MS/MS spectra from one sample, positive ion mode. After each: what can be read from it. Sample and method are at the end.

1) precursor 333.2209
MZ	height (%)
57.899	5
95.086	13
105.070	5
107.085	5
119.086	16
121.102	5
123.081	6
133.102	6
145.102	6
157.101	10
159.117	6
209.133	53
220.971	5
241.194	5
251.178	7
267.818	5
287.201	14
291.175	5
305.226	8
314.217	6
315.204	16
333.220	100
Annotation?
Neutral losses: CO to 305.226, C3H6 to 291.175. Low-mass fragments fit 159.117 C12H15+, 157.101 C12H13+, 145.102 C11H13+, 133.102 C10H13+, 123.081 C8H11O+, 121.102 C9H13+, 119.086 C9H11+, 107.085 C8H11+, 105.070 C8H9+, 95.086 C7H11+. Formula: undetermined. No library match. Elutes at 4.1 min.

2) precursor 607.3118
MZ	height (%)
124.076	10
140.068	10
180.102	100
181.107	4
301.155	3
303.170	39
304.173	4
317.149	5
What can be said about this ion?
Best ion formula, uncertain: C33H43N4O7+. Elutes at 4.1 min.
Assigned peaks: 124.076 C7H10NO+; 180.102 C10H14NO2+; 303.170 C17H23N2O3+

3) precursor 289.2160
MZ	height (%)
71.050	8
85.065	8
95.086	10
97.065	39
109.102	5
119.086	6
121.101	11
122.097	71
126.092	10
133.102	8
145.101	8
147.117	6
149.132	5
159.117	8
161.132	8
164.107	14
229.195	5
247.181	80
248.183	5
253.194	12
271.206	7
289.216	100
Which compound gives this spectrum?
C19H29O2+; most likely C19H28O2 as [M+H]+. No structure assigned. Much of the strong signal is not assigned to this ion. Elutes at 4.1 min.

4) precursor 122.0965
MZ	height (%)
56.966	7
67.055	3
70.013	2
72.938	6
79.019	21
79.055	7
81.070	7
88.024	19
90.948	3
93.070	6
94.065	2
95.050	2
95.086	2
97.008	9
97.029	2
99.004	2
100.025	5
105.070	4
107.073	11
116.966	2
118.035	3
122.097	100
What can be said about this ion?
Ion formula C8H12N+; adduct and structure open. Elutes at 4.1 min.

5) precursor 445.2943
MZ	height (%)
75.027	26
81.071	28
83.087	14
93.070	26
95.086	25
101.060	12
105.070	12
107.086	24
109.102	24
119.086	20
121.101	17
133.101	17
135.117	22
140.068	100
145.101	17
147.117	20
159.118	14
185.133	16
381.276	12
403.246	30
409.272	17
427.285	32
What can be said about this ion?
Ion formula C27H41O5+; adduct and structure open. Elutes at 4.1 min.
Assigned peaks: 81.071 C6H9+; 83.087 C6H11+; 93.070 C7H9+; 95.086 C7H11+; 101.060 C5H9O2+; 105.070 C8H9+; 107.086 C8H11+; 109.102 C8H13+; 119.086 C9H11+; 121.101 C9H13+; 133.101 C10H13+; 135.117 C10H15+; 145.101 C11H13+; 147.117 C11H15+; 159.118 C12H15+; 185.133 C14H17+; 427.285 C27H39O4+
Chance of each structure for C27H40O5 [M+H]+: 0.10 CC1COC2(OC3CC4C5CCC6CC(O)CCC6(C)C5CC(=O)C4(C)C3C2C)C(=O)C1; 0.08 CC1COC2(OC3CC4C5CC(=O)C6CC(O)CCC6(C)C5CCC4(C)C3C2C)C(=O)C1; 0.82 something else

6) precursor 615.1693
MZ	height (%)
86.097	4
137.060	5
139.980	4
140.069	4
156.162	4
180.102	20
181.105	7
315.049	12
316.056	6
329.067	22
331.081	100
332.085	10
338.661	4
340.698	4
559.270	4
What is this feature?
Best ion formula, uncertain: C30H31O14+. A better scan would help confirm this. Elutes at 4.1 min.
Assigned peaks: 137.060 C8H9O2+; 329.067 C17H13O7+; 331.081 C17H15O7+

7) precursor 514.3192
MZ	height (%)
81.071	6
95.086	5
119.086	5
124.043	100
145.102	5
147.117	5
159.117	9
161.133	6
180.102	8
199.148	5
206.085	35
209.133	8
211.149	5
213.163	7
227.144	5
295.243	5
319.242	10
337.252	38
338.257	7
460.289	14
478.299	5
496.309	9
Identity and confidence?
Tentatively CC(CCC(=O)NCCS(C)(=O)=O)C1CCC2C3C(O)CC4CC(O)CCC4(C)C3CC(O)C12C or a related isomer (C27H47NO6S, [M+H]+). Elutes at 4.2 min.
Assigned peaks: 81.071 C6H9+; 95.086 C7H11+; 119.086 C9H11+; 124.043 C3H10NO2S+; 145.102 C11H13+; 147.117 C11H15+; 159.117 C12H15+; 161.133 C12H17+; 180.102 C10H14NO2+; 199.148 C15H19+; 206.085 C8H16NO3S+; 209.133 C16H17+; 211.149 C16H19+; 227.144 C16H19O+; 319.242 C24H31+; 337.252 C24H33O+; 460.289 C27H42NO3S+; 478.299 C27H44NO4S+; 496.309 C27H46NO5S+
Chance of each structure for C27H47NO6S [M+H]+: 0.25 CC(CCC(=O)NCCS(C)(=O)=O)C1CCC2C3C(O)CC4CC(O)CCC4(C)C3CC(O)C12C; 0.06 CC(CCC(=O)NCCS(C)(=O)=O)C1CCC2C3C(O)C(O)C4CC(O)CCC4(C)C3CCC12C (in silico); 0.69 something else

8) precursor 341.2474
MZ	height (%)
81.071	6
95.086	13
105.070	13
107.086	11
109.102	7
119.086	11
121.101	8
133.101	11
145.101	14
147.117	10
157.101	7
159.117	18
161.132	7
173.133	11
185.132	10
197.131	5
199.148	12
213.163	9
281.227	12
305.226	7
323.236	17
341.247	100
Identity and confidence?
C23H33O2+; most likely C23H36O4 as [M+H-2H2O]+. No structure assigned. Likely class: Steroids and steroid derivatives. Elutes at 4.2 min.
Assigned peaks: 81.071 C6H9+; 95.086 C7H11+; 105.070 C8H9+; 107.086 C8H11+; 109.102 C8H13+; 119.086 C9H11+; 121.101 C9H13+; 133.101 C10H13+; 145.101 C11H13+; 147.117 C11H15+; 157.101 C12H13+; 159.117 C12H15+; 161.132 C12H17+; 173.133 C13H17+; 185.132 C14H17+; 199.148 C15H19+; 213.163 C16H21+; 281.227 C21H29+; 341.247 precursor
Chance of each structure for C23H36O4 [M+H-2H2O]+: 0.08 CC(CC(=O)O)C1CCC2C3C=CC4CC(O)CCC4(C)C3CC(O)C12C; 0.03 CC(CC(=O)O)C1C=CC2C3C(O)CC4CC(O)CCC4(C)C3CCC12C (in silico); 0.89 something else

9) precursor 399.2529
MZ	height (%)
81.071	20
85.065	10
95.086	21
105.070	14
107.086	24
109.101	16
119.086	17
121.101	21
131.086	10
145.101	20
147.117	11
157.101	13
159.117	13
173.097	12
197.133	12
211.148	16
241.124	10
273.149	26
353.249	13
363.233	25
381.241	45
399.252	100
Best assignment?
Ion formula C25H35O4+; adduct and structure open. Elutes at 4.2 min.
Assigned peaks: 81.071 C6H9+; 85.065 C5H9O+; 95.086 C7H11+; 105.070 C8H9+; 107.086 C8H11+; 109.101 C8H13+; 119.086 C9H11+; 121.101 C9H13+; 131.086 C10H11+; 145.101 C11H13+; 147.117 C11H15+; 157.101 C12H13+; 159.117 C12H15+; 173.097 C12H13O+; 197.133 C15H17+; 211.148 C16H19+; 241.124 C16H17O2+; 273.149 C17H21O3+; 353.249 C24H33O2+; 363.233 C25H31O2+; 399.252 precursor

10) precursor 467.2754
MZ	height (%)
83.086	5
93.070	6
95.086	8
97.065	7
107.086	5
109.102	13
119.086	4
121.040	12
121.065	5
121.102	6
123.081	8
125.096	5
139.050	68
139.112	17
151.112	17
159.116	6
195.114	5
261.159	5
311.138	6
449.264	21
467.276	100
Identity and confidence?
Best ion formula, uncertain: C27H40NaO5+. Another ion of the same compound would help confirm this. Elutes at 4.2 min.

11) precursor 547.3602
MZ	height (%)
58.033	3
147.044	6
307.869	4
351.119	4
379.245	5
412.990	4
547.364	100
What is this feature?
Best ion formula, uncertain: C30H52NaO7+. A better scan would help confirm this. Elutes at 4.2 min.

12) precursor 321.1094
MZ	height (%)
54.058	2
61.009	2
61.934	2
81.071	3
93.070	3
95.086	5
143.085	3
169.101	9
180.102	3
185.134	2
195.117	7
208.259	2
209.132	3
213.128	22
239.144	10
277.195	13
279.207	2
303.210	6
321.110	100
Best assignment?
C18H18NaO4+; most likely C18H18O4 as [M+Na]+. No structure assigned. A better scan would help confirm this. Elutes at 4.2 min.
Assigned peaks: 81.071 C6H9+; 93.070 C7H9+; 95.086 C7H11+; 143.085 C11H11+; 169.101 C13H13+; 185.134 C14H17+; 195.117 C15H15+; 209.132 C16H17+; 213.128 C15H17O+; 321.110 precursor
Chance of each structure for C18H18O4 [M+Na]+: 0.35 metochalcone, COc1ccc(C=CC(=O)c2ccc(OC)cc2OC)cc1; 0.05 5,7-dimethoxy-8-methyl-2-phenyl-2,3-dihydrochromen-4-one, COc1cc(OC)c2c(c1C)OC(c1ccccc1)CC2=O; 0.60 something else

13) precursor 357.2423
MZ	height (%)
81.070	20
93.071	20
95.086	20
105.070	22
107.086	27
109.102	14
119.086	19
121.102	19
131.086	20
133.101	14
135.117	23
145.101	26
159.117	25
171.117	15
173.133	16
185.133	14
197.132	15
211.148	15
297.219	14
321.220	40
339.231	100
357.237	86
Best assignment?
Low-mass fragments fit 173.133 C13H17+, 171.117 C13H15+, 159.117 C12H15+, 145.101 C11H13+, 135.117 C10H15+, 133.101 C10H13+, 131.086 C10H11+, 121.102 C9H13+, 119.086 C9H11+, 109.102 C8H13+, 107.086 C8H11+, 105.070 C8H9+, 95.086 C7H11+, 93.071 C7H9+, 81.070 C6H9+. Formula: undetermined. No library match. Elutes at 4.2 min.

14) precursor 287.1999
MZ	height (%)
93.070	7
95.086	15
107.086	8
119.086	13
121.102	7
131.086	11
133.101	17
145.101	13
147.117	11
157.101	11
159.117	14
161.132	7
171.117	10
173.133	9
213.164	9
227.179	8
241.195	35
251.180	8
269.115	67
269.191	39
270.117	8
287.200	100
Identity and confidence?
Ion formula C19H27O2+; adduct and structure open. Elutes at 4.3 min.
Assigned peaks: 93.070 C7H9+; 95.086 C7H11+; 107.086 C8H11+; 119.086 C9H11+; 121.102 C9H13+; 131.086 C10H11+; 133.101 C10H13+; 145.101 C11H13+; 147.117 C11H15+; 157.101 C12H13+; 159.117 C12H15+; 161.132 C12H17+; 171.117 C13H15+; 173.133 C13H17+; 213.164 C16H21+; 227.179 C17H23+; 241.195 C18H25+; 251.180 C19H23+; 269.191 C19H25O+; 287.200 precursor

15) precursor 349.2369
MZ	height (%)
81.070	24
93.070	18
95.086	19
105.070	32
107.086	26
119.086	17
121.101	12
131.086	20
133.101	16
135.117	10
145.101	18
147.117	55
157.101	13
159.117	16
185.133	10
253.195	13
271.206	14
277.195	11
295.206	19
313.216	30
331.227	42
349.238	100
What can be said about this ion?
Tentatively Alfadolone, CC12CC(=O)C3C(CCC4CC(O)CCC43C)C1CCC2C(=O)CO or a related isomer (C21H32O4, [M+H]+). Elutes at 4.3 min.
Assigned peaks: 81.070 C6H9+; 93.070 C7H9+; 95.086 C7H11+; 105.070 C8H9+; 107.086 C8H11+; 119.086 C9H11+; 121.101 C9H13+; 131.086 C10H11+; 133.101 C10H13+; 135.117 C10H15+; 145.101 C11H13+; 147.117 C11H15+; 157.101 C12H13+; 159.117 C12H15+; 185.133 C14H17+; 253.195 C19H25+; 271.206 C19H27O+; 277.195 C21H25+; 295.206 C21H27O+; 331.227 C21H31O3+; 349.238 precursor
Chance of each structure for C21H32O4 [M+H]+: 0.23 Alfadolone, CC12CC(=O)C3C(CCC4CC(O)CCC43C)C1CCC2C(=O)CO; 0.20 CC(=O)C1(O)CCC2C3CCC4CC(O)CCC4(C)C3C(=O)CC21C; 0.07 CC(=O)C1CCC2C3CCC4CC(O)C(O)CC4(C)C3C(=O)CC12C; 0.50 something else

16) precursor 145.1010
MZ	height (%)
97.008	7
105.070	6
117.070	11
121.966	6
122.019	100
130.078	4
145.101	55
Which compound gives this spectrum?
Ion formula C11H13+; adduct and structure open. Much of the strong signal is not assigned to this ion. Elutes at 4.3 min.

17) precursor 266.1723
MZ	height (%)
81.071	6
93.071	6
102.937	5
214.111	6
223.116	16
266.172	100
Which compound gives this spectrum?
Ion formula C13H25NNaO3+; adduct and structure open. Another ion of the same compound would help confirm this. Elutes at 4.3 min.

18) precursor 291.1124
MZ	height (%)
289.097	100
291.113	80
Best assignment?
Tentative formulas, best first: C18H15N2O2+ (100% of fragment height). If right, neutral C18H14N2O2, [M+H]+. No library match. Elutes at 4.4 min.

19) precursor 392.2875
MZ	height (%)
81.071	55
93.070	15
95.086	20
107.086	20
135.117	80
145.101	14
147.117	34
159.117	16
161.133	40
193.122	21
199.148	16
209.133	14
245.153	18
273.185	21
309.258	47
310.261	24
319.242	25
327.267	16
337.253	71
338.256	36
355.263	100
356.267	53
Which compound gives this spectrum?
Likely 12-Ketolithocholic acid, CC(CCC(=O)O)C1CCC2C3CCC4CC(O)CCC4(C)C3CC(=O)C12C or a close isomer (C24H38O4, [M+H]+). Likely class: Steroids and steroid derivatives. What was isolated is the M+1 isotope of that ion. Elutes at 4.4 min.

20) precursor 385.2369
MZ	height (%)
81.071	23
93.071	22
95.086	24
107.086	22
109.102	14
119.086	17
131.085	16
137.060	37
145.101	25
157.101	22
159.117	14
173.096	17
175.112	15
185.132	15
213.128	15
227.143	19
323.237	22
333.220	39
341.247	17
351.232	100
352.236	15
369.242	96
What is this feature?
Best ion formula, uncertain: C24H33O4+. Elutes at 4.4 min.
Assigned peaks: 81.071 C6H9+; 93.071 C7H9+; 95.086 C7H11+; 107.086 C8H11+; 109.102 C8H13+; 119.086 C9H11+; 131.085 C10H11+; 137.060 C8H9O2+; 145.101 C11H13+; 157.101 C12H13+; 159.117 C12H15+; 173.096 C12H13O+; 175.112 C12H15O+; 185.132 C14H17+; 213.128 C15H17O+; 227.143 C16H19O+; 323.237 C23H31O+; 341.247 C23H33O2+

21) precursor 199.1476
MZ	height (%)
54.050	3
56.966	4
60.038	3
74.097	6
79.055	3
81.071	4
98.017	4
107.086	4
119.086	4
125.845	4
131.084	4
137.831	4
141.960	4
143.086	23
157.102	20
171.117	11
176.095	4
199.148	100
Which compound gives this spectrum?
Best ion formula, uncertain: C15H19+. Elutes at 4.4 min.
Assigned peaks: 79.055 C6H7+; 81.071 C6H9+; 107.086 C8H11+; 119.086 C9H11+; 143.086 C11H11+; 157.102 C12H13+; 171.117 C13H15+; 199.148 precursor

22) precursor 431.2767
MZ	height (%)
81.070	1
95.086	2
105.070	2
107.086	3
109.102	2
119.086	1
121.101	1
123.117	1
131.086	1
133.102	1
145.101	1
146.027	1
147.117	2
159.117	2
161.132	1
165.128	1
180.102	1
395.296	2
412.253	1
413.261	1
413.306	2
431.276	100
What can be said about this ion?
C24H40NaO5+; most likely C24H40O5 as [M+Na]+. No structure assigned. Elutes at 4.4 min.
Assigned peaks: 81.070 C6H9+; 95.086 C7H11+; 105.070 C8H9+; 107.086 C8H11+; 109.102 C8H13+; 119.086 C9H11+; 121.101 C9H13+; 123.117 C9H15+; 131.086 C10H11+; 133.102 C10H13+; 145.101 C11H13+; 147.117 C11H15+; 159.117 C12H15+; 161.132 C12H17+; 165.128 C11H17O+; 431.276 precursor
Chance of each structure for C24H40O5 [M+Na]+: 0.10 Muricholic acid, CC(CCC(=O)O)C1CCC2C3C(O)C(O)C4CC(O)CCC4(C)C3CCC12C; 0.90 something else

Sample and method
Species: Rattus norvegicus
MS platform: Q Exactive
Preparation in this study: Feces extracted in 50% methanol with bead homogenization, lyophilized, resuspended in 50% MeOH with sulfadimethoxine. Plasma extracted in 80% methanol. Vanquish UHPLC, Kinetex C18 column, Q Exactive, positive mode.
Latitude and longitude as deposited: 42.06 N, 87.67 W
Material: feces
Sleep: sleep deprivation
Time: time point 3
Extract: methanol-water methanol-water (1:1)
Strain: Sprague Dawley
Treatment: control diet
Method: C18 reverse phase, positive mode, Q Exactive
Project: ONR Primary - Stool and Plasma
Keywords: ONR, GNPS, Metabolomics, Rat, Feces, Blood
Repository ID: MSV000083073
